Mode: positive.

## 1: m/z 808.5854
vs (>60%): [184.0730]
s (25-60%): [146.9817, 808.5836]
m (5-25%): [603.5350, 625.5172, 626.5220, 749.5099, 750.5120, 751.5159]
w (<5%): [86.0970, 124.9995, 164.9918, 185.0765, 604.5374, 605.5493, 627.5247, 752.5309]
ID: Tentative composition C44H84NNaO8P+. A better scan would help confirm this. tR 9.8 min.
Peaks: 808.5836: C44H84NNaO8P+ precursor; 749.5099: C41H75NaO8P+ (loss of C3H9N); 146.9817: C2H5NaO4P+

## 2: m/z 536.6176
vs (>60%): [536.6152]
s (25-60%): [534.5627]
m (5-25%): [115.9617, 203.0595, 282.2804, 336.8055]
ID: Reads as inorganic or metal-containing ion. tR 11.4 min.

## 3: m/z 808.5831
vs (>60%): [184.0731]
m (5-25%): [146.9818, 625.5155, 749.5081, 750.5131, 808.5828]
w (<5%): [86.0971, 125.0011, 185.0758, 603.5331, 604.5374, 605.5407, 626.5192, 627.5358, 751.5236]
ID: Tentative composition C44H84NNaO8P+. Class: Glycerophospholipids. Another ion of the same compound would help confirm this. tR 10.4 min.
Peaks: 808.5828: C44H84NNaO8P+ precursor; 749.5081: C41H75NaO8P+ (loss of C3H9N); 146.9818: C2H5NaO4P+

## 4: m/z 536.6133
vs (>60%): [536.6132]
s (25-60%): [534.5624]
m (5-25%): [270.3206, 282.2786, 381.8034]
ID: Tentative composition C37H78N+. tR 11.4 min.

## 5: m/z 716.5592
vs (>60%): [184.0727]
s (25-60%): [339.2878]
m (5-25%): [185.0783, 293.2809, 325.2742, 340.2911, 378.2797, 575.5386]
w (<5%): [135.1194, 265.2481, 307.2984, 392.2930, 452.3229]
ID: Tentative composition C40H79NO7P+. tR 8.9 min.
Peaks: 575.5386: C38H71O3+; 378.2797: C26H36NO+; 339.2878: C21H39O3+; 325.2742: C20H37O3+; 307.2984: C21H39O+

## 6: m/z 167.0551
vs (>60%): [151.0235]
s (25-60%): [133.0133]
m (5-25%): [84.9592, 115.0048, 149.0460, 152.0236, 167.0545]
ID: Tentative composition C5H11O6+. The call may need more than this one scan. tR 0.4 min.
Candidates for C5H10O6 [M+H]+, with the chance of each: Xylonic acid, O=C(O)C(O)C(O)C(O)CO, p=0.22; Xylan,Birch, OC1OC(O)C(O)C(O)C1O, p=0.03; other, p=0.75
Peaks: 167.0545: C5H11O6+ precursor; 151.0235: C4H7O6+ (loss of CH4); 133.0133: C4H5O5+ (loss of CH6O)

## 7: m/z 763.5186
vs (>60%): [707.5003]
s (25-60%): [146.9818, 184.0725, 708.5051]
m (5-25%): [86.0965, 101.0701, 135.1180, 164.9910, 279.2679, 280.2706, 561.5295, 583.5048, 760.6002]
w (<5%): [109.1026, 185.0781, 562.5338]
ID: By mass alone: 101.0701 C4H9N2O+, 86.0965 C5H12N+. tR 11.8 min.

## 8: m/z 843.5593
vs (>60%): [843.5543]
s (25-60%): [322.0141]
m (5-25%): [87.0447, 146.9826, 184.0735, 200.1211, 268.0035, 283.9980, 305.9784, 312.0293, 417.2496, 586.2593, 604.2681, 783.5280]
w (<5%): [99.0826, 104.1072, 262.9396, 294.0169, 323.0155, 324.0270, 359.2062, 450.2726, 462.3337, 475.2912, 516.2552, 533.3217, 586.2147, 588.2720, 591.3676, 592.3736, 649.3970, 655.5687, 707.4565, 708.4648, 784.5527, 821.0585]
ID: By mass alone: 104.1072 C5H14NO+, 87.0447 C4H7O2+. tR 10.8 min.

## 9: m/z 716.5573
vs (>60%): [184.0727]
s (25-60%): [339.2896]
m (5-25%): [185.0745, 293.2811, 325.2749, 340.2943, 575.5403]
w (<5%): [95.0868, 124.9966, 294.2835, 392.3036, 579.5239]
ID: Tentative composition C40H79NO7P+. tR 9.2 min.
Peaks: 575.5403: C38H71O3+; 339.2896: C21H39O3+; 325.2749: C20H37O3+

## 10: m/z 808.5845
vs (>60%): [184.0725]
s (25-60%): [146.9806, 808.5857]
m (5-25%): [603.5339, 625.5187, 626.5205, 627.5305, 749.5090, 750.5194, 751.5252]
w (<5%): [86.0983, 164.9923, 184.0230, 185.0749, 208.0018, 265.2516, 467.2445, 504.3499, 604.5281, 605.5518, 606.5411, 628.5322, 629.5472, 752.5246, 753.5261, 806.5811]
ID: Tentative composition C44H84NNaO8P+. Class: Glycerophospholipids. A better scan would help confirm this. tR 9.0 min.
Peaks: 751.5252: C41H77NaO8P+ (loss of C3H7N); 749.5090: C41H75NaO8P+ (loss of C3H9N); 627.5305: C39H72NaO4+

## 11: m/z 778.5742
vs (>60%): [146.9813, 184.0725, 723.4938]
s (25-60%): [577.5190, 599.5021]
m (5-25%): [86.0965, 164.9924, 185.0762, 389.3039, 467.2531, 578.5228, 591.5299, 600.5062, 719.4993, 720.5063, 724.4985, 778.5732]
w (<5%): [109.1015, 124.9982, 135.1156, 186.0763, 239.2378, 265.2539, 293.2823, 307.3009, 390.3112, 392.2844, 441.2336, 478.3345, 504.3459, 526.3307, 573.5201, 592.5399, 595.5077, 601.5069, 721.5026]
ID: Tentative composition C43H82NNaO7P+. Class: Glycerophospholipids. A better scan would help confirm this. tR 9.5 min.
Peaks: 778.5732: C43H82NNaO7P+ precursor; 720.5063: C40H74NaO7P+•; 719.4993: C40H73NaO7P+ (loss of C3H9N); 591.5299: C36H72NaO4+; 467.2531: C23H41NaO6P+; 164.9924: C2H7NaO5P+; 146.9813: C2H5NaO4P+; 86.0965: C5H12N+

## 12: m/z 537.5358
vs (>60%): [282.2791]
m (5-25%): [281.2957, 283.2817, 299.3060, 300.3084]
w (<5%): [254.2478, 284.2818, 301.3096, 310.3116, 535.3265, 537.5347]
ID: [M+H]+ of C34H68N2O2; a weak lead is N-[2-(hexadecanoylamino)ethyl]hexadecanamide, CCCCCCCCCCCCCCCC(=O)NCCNC(=O)CCCCCCCCCCCCCCC or something close to it. Class: Fatty Acyls. tR 12.0 min.
Candidates for C34H68N2O2 [M+H]+, with the chance of each: N-[2-(hexadecanoylamino)ethyl]hexadecanamide, CCCCCCCCCCCCCCCC(=O)NCCNC(=O)CCCCCCCCCCCCCCC, p=0.68; other, p=0.32
Peaks: 537.5347: C34H69N2O2+ precursor; 299.3060: C18H39N2O+; 282.2791: C18H36NO+; 281.2957: C18H37N2+

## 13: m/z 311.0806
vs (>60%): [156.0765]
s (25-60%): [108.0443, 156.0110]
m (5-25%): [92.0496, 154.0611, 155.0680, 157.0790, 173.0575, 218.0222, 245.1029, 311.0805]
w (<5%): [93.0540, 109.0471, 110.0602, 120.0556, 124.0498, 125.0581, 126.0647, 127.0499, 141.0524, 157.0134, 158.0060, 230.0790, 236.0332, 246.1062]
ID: Likely Sulfadimethoxine, COc1cc(NS(=O)(=O)c2ccc(N)cc2)nc(OC)n1 (C12H14N4O4S, [M+H]+). tR 4.4 min.
Candidates for C12H14N4O4S [M+H]+, with the chance of each: Sulfadimethoxine, COc1cc(NS(=O)(=O)c2ccc(N)cc2)nc(OC)n1, p=0.79; sulphamoprine, COc1cc(OC)nc(NS(=O)(=O)c2ccc(N)cc2)n1, p=0.09; Sulfadoxine, COc1ncnc(NS(=O)(=O)c2ccc(N)cc2)c1OC, p=0.05; other, p=0.07
Peaks: 311.0805: C12H15N4O4S+ precursor; 245.1029: C12H13N4O2+ (loss of H2O2S); 218.0222: C6H8N3O4S+ (loss of C6H7N); 156.0765: C6H10N3O2+; 156.0110: C6H6NO2S+; 154.0611: C6H8N3O2+; 108.0443: C6H6NO+; 92.0496: C6H6N+

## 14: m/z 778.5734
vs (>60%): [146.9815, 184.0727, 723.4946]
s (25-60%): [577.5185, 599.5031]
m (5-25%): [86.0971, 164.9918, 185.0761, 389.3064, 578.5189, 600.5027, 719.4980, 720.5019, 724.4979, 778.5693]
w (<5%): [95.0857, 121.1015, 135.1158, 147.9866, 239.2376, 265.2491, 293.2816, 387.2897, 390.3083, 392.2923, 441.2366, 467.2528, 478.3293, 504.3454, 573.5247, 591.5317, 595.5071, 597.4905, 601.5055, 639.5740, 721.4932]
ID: Tentative composition C43H82NNaO7P+. Class: Glycerophospholipids. A better scan would help confirm this. tR 9.5 min.
Peaks: 778.5693: C43H82NNaO7P+ precursor; 720.5019: C40H74NaO7P+•; 719.4980: C40H73NaO7P+ (loss of C3H9N); 389.3064: C25H41O3+; 164.9918: C2H7NaO5P+; 146.9815: C2H5NaO4P+; 86.0971: C5H12N+

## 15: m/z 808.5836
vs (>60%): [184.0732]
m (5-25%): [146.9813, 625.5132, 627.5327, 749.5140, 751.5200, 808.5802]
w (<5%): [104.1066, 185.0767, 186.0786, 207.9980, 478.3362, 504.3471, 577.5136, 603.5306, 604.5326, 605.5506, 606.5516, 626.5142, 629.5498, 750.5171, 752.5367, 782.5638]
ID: Tentative composition C44H84NNaO8P+. A better scan would help confirm this. tR 8.6 min.
Peaks: 808.5802: C44H84NNaO8P+ precursor; 146.9813: C2H5NaO4P+

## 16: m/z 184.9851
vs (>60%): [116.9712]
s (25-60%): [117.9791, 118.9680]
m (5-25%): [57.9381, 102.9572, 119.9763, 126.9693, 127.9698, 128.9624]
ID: Reads as inorganic or metal-containing ion. tR 11.6 min.

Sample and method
Instrument: maXis
Sample metadata: method: C18 RP-UHPLC positive maXis; material: standard mix; run type: standard
Dataset: GFOP - Food - Plate16 fruit/veg
Repository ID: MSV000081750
